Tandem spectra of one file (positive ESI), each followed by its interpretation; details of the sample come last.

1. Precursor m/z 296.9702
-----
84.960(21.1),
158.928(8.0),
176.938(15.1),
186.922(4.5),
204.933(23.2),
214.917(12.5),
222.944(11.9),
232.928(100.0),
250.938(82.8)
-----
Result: Reads as inorganic or metal-containing ion. RT = 2.6 min

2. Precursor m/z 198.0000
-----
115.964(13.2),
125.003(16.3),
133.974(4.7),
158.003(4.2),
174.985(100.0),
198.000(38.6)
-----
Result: Reads as inorganic or metal-containing ion. This scan alone may not settle the call. RT = 2.6 min

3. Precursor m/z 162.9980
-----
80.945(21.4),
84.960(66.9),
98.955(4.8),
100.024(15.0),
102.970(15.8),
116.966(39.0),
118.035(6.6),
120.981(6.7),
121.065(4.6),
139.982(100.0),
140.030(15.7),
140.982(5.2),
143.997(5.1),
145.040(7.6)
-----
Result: Reads as inorganic or metal-containing ion. This scan alone may not settle the call. RT = 2.7 min

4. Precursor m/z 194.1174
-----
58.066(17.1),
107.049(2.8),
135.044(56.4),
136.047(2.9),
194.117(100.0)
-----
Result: Likely formula C11H16NO2 ([M]+, ion C11H16NO2+). RT = 2.8 min.
Ranked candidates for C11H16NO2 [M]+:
- (4-carboxyphenyl)methyl-trimethylazanium, C[N+](C)(C)Cc1ccc(C(=O)O)cc1, p=0.57
- (3-carboxyphenyl)methyl-trimethylazanium, C[N+](C)(C)Cc1cccc(C(=O)O)c1, p=0.06
- not listed, p=0.37
Fragment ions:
- 194.117 C11H16NO2+ (precursor)
- 135.044 C8H7O2+ (C3H9N lost)
- 107.049 C7H7O+ (C4H9NO lost)
- 58.066 C3H8N+

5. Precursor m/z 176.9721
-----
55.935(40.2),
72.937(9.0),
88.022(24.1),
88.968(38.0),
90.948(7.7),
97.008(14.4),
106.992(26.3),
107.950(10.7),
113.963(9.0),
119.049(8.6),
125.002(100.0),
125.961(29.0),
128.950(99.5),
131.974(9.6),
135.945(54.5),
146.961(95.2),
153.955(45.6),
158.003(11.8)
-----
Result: Reads as inorganic or metal-containing ion. RT = 2.8 min

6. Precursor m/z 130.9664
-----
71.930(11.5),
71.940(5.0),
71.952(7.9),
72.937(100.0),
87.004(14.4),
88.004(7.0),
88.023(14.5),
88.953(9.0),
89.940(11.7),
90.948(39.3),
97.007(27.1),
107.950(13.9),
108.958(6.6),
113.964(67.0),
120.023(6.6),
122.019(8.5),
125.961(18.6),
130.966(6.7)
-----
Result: Reads as inorganic or metal-containing ion. RT = 2.6 min

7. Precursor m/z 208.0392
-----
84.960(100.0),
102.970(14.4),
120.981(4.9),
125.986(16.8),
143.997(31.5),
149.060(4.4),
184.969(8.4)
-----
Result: Probably not a sample metabolite as such: calcium adduct ion, CaC7H10N3O2+. RT = 2.7 min

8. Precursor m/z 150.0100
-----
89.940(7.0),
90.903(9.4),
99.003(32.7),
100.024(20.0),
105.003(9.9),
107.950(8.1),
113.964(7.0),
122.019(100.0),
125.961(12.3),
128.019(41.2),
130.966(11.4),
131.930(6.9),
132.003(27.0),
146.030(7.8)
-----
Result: Reads as inorganic or metal-containing ion. This scan alone may not settle the call. RT = 2.7 min

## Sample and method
Source given for the study: food fermentation metagenome
MS platform: Q Exactive
Preparation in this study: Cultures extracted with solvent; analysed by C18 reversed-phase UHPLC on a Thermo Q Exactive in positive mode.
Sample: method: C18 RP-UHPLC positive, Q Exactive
Data set: cheese cultures - Jan 2018
Repository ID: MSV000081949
